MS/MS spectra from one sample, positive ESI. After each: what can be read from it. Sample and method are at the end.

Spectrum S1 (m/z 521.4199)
101.0605 999 C5H9O2+
521.4231 902 C32H57O5+ (precursor)
111.0447 790 C6H7O2+
95.0863 765 C7H11+
81.0707 691 C6H9+
503.4113 690 C32H55O4+
69.0708 586 C5H9+
67.0551 481 C5H7+
83.0864 477 C6H11+
97.1020 448 C7H13+
129.0551 429 C6H9O3+
83.0499 405 C5H7O+
55.0552 393 C4H7+
109.1019 370 C8H13+
93.0706 362 C7H9+
391.3580 325 C26H47O2+
121.1016 268 C9H13+
107.0862 268 C8H11+
223.1696 267 C14H23O2+
133.1018 249 C10H13+
119.0860 240 C9H11+
485.3992 223 C32H53O3+
Tentative composition C32H57O5+. This ion alone may not settle the call. Confidence 0.52. Retention time: 405 s.

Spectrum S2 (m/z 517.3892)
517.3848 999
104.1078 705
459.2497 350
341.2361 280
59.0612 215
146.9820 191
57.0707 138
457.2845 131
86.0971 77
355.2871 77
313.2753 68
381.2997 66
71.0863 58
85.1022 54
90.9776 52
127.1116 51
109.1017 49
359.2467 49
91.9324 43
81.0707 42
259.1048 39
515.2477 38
Low-mass fragments fit 109.1017 C8H13+, 104.1078 C5H14NO+, 86.0971 C5H12N+, 85.1022 C6H13+, 81.0707 C6H9+, 71.0863 C5H11+, 59.0612 C2H7N2+, 57.0707 C4H9+. Retention time: 395 s.

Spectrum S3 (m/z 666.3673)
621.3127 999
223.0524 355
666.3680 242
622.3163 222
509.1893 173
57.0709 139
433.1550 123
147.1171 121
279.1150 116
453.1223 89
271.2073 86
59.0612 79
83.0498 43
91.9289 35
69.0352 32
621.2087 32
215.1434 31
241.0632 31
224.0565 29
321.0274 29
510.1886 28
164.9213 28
Precursor loses C2H7N to 621.3127. Low-mass fragments fit 59.0612 C2H7N2+, 57.0709 C4H9+. Retention time: 407 s.

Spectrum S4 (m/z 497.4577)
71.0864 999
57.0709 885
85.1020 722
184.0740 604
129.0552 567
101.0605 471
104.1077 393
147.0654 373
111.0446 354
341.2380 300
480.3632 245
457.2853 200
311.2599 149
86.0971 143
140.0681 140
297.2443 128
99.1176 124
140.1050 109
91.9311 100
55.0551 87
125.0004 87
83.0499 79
Low-mass fragments fit 104.1077 C5H14NO+, 99.1176 C7H15+, 86.0971 C5H12N+, 85.1020 C6H13+, 71.0864 C5H11+, 57.0709 C4H9+, 55.0551 C4H7+. Retention time: 400 s.

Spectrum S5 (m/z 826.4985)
184.0739 999
826.4993 658 C42H78KNO10P+ (precursor)
329.2433 332
86.0973 224 C5H12N+
125.0001 127
88.9980 97
91.9330 77
432.1943 76
59.0612 39
60.0816 35
476.2222 35
91.9275 31
611.5121 24
450.2044 22
81.0704 20
778.7663 18
61.9426 17
Tentative composition C42H78KNO10P+. This ion alone may not settle the call. Confidence 0.51. Retention time: 400 s.

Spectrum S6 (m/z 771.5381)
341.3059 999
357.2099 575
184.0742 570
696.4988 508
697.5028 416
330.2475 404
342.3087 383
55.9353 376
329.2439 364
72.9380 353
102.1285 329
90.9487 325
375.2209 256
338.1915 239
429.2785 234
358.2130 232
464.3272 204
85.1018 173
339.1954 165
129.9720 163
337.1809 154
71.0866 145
Low-mass fragments fit 102.1285 C6H16N+, 85.1018 C6H13+, 71.0866 C5H11+. Retention time: 401 s.

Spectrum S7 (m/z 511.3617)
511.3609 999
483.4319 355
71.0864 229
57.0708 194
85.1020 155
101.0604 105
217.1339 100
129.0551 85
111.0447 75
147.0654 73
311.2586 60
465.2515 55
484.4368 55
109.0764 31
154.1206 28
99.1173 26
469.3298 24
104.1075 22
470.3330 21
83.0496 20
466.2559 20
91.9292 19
Low-mass fragments fit 109.0764 C6H9N2+, 104.1075 C5H14NO+, 99.1173 C7H15+, 85.1020 C6H13+, 71.0864 C5H11+, 57.0708 C4H9+. Retention time: 400 s.

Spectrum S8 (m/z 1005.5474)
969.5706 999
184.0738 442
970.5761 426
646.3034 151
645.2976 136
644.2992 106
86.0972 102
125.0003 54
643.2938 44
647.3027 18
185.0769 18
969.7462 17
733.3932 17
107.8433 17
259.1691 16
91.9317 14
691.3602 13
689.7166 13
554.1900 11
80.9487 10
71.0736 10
Precursor loses HCl to 969.5706. Low-mass fragments fit 86.0972 C5H12N+. Retention time: 403 s.

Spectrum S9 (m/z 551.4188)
551.4199 999 C28H60N2O6P+ (precursor)
523.4243 208 C27H60N2O5P+
184.0738 86 C5H15NO4P+
104.1078 79 C5H14NO+
443.3499 70
524.4293 68
59.0612 34 C2H7N2+
86.0971 31 C5H12N+
533.4125 27 C28H58N2O5P+
95.0861 23 C7H11+
91.9298 22
371.8027 21
371.3046 21
133.0738 12
534.3990 11 C28H57NO6P+
505.4177 11 C27H58N2O4P+
213.0997 10 C6H18N2O4P+
397.3474 10 C23H45N2O3+
496.4056 10
401.2948 10
81.0705 9 C6H9+
69.0709 8
Tentative composition C28H60N2O6P+. Confidence 0.75. Retention time: 399 s.
Candidates for C28H59N2O6P [M+H]+, with the chance of each: CCCCCCCCCCCCCCCCCC(=O)NCC(COP(=O)([O-])OCC[N+](C)(C)C)OCC 17%; none of these 83%

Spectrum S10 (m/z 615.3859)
615.3856 999 C34H56NaO8+ (precursor)
199.0220 608 C6H8NaO6+
337.2354 210 C18H34NaO4+
89.0602 139
439.3546 57 C28H48NaO2+
299.2600 57 C18H35O3+
181.0108 57 C6H6NaO5+
335.2177 42
271.8539 40
97.1018 38 C7H13+
83.0863 34 C6H11+
91.9301 32
133.0867 32
370.8232 32
81.0705 32 C6H9+
498.4939 32
109.1023 29 C8H13+
281.2487 29
C34H56NaO8+; most likely C34H56O8 as [M+Na]+. No structure assigned. This ion alone may not settle the call. Confidence 0.78. Retention time: 403 s.

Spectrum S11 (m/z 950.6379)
259.1698 999 C17H23O2+
203.1072 164 C13H15O2+
260.1731 114
184.0740 67
188.0840 28
219.1744 26
161.0966 22
163.1124 16
86.0972 16
267.1229 16
204.1105 15
323.1867 13
107.0497 13
217.1590 10
91.9287 10
Tentative composition C56H88NO11+. Confidence 0.51. Retention time: 395 s.

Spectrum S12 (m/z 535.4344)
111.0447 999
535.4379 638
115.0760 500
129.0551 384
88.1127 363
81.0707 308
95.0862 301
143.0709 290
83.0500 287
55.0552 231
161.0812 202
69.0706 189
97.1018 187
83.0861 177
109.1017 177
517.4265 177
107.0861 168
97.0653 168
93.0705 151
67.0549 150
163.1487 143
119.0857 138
Candidate ion formulas, none certain: C28H59N2O7+ 0.12. Precursor loses H2O to 517.4265. Low-mass fragments fit 109.1017 C8H13+, 107.0861 C8H11+, 97.1018 C7H13+, 95.0862 C7H11+, 93.0705 C7H9+, 88.1127 C5H14N+, 83.0861 C6H11+, 81.0707 C6H9+, 69.0706 C5H9+, 67.0549 C5H7+, 55.0552 C4H7+. Retention time: 406 s.

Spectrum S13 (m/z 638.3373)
621.3121 999 C33H51O7P2+
223.0523 888
509.1871 533 C25H35O7P2+
279.1151 383
622.3154 269
453.1238 260 C21H27O7P2+
565.2491 256 C29H43O7P2+
57.0709 225 C4H9+
271.2062 191 C19H27O+
241.0630 145 C11H14O4P+
335.1781 137
215.1436 119 C15H19O+
510.1891 98
147.1172 94 C11H15+
159.0807 93 C11H11O+
397.0605 88 C17H19O7P2+
175.0157 69 C6H8O4P+
224.0557 65
297.1255 56 C15H22O4P+
69.0354 49
566.2545 47
243.1748 47 C17H23O+
Tentatively CC(C)(C)c1ccc(OP2OCC3(CO2)COP(=O)(Oc2ccc(C(C)(C)C)cc2C(C)(C)C)OC3)c(C(C)(C)C)c1 (C33H50O7P2, [M+NH4]+). Confidence 0.55. Retention time: 403 s.
Candidates for C33H50O7P2 [M+NH4]+, with the chance of each: CC(C)(C)c1ccc(OP2OCC3(CO2)COP(=O)(Oc2ccc(C(C)(C)C)cc2C(C)(C)C)OC3)c(C(C)(C)C)c1 55%; none of these 45%

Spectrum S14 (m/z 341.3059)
341.3058 999 C21H41O3+ (precursor)
301.1420 475
71.0864 362 C5H11+
57.0708 337 C4H9+
85.1021 193 C6H13+
95.0862 191 C7H11+
81.0707 116 C6H9+
97.1020 98 C7H13+
83.0864 94 C6H11+
57.0342 83 C3H5O+
69.0705 80 C5H9+
67.0549 73 C5H7+
109.1018 73 C8H13+
299.2589 55 C18H35O3+
123.1172 27 C9H15+
91.9341 26
91.9286 25
111.1175 23 C8H15+
103.0757 18
267.2672 18
285.2790 17
55.0552 15
Tentative composition C21H41O3+. Confidence 0.79. Retention time: 396 s.

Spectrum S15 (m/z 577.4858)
59.0613 999
81.0707 713 C6H9+
69.0708 540 C5H9+
203.1281 537 C10H19O4+
95.0860 531 C7H11+
559.4756 475 C36H63O4+
121.1015 474 C9H13+
139.1121 473 C9H15O+
577.4787 422
67.0550 419 C5H7+
97.1018 328 C7H13+
107.0860 323 C8H11+
93.0707 310 C7H9+
83.0861 309 C6H11+
109.1017 288 C8H13+
91.9290 275
184.0741 261
375.3639 149 C26H47O+
79.0550 131 C6H7+
147.1176 130 C11H15+
111.1176 124 C8H15+
55.0550 120 C4H7+
Tentative composition C36H65O5+. This scan alone may not settle the call. Confidence 0.89. Retention time: 395 s.

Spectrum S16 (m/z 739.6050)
381.2982 999 C21H42NaO4+
118.1232 200
382.3019 149
116.1438 68
86.0969 20
117.1473 18
119.1264 17
Tentative composition C42H84NaO8+. Confidence 0.84. Retention time: 407 s.

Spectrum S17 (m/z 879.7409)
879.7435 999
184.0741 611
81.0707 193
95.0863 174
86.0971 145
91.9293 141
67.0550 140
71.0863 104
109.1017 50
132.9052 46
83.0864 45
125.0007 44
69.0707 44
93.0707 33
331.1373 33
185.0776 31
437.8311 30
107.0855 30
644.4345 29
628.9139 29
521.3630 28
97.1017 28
Low-mass fragments fit 109.1017 C8H13+, 95.0863 C7H11+, 93.0707 C7H9+, 86.0971 C5H12N+, 83.0864 C6H11+, 81.0707 C6H9+, 71.0863 C5H11+, 69.0707 C5H9+, 67.0550 C5H7+. Retention time: 402 s.

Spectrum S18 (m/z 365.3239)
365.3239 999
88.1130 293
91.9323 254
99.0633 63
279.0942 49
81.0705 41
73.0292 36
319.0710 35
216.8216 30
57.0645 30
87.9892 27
Low-mass fragments fit 88.1130 C5H14N+, 81.0705 C6H9+, 73.0292 C3H5O2+. Retention time: 407 s.

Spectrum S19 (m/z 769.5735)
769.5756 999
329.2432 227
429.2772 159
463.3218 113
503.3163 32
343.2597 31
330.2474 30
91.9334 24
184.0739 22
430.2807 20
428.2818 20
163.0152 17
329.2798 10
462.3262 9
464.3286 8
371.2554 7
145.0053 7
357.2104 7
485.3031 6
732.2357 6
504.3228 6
Tentative composition C42H83NaO8P+. This ion alone may not settle the call. Confidence 0.65. Retention time: 405 s.

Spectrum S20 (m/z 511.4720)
483.4322 999
71.0864 803 C5H11+
57.0708 553 C4H9+
85.1019 509 C6H13+
129.0550 352 C6H9O3+
101.0604 309 C5H9O2+
484.4356 265
111.0446 261 C6H7O2+
217.1339 261
147.0654 238 C6H11O4+
311.2591 201 C19H35O3+
465.2514 178
154.1202 110
470.3317 87
469.3297 76
91.9312 75
109.0765 70
83.0497 64 C5H7O+
104.1075 61
113.1331 59 C8H17+
99.1174 55 C7H15+
203.1188 51
Composition C32H63O4+; not identified further. Likely class: Fatty Acyls. Confidence 0.99. Retention time: 404 s.

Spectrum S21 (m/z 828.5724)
645.5087 999
828.5774 561 C43H84NNaO10P+ (precursor)
86.0972 447 C5H12N+
646.5093 271
184.0742 266
146.9822 237 C2H5NaO4P+
769.5060 218 C40H75NaO10P+
91.9328 129
329.2419 116
95.0858 39
71.0738 35
762.6725 32
81.0707 29
432.1989 28
125.0008 27
61.9088 27
83.0864 27
67.0550 25
156.1725 24
86.9150 24
79.0965 23
A weak lead: PC 35:1;O2, C43H84NO10P, [M+Na]+. Confidence 0.58. Retention time: 405 s.

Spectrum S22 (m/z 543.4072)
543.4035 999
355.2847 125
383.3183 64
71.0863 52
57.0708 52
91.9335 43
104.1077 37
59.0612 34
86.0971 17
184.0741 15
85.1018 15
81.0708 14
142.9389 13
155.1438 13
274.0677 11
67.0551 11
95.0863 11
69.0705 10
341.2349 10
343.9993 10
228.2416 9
Low-mass fragments fit 104.1077 C5H14NO+, 95.0863 C7H11+, 86.0971 C5H12N+, 85.1018 C6H13+, 81.0708 C6H9+, 71.0863 C5H11+, 69.0705 C5H9+, 67.0551 C5H7+, 59.0612 C2H7N2+, 57.0708 C4H9+. Retention time: 401 s.

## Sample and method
Sample origin: Homo sapiens
Mass spectrometer: Q-Exactive
Preparation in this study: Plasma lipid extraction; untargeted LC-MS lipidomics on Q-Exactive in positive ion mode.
Method: positive mode LC-MS, Q-Exactive
Clinical group: normal control
Material: plasma
Data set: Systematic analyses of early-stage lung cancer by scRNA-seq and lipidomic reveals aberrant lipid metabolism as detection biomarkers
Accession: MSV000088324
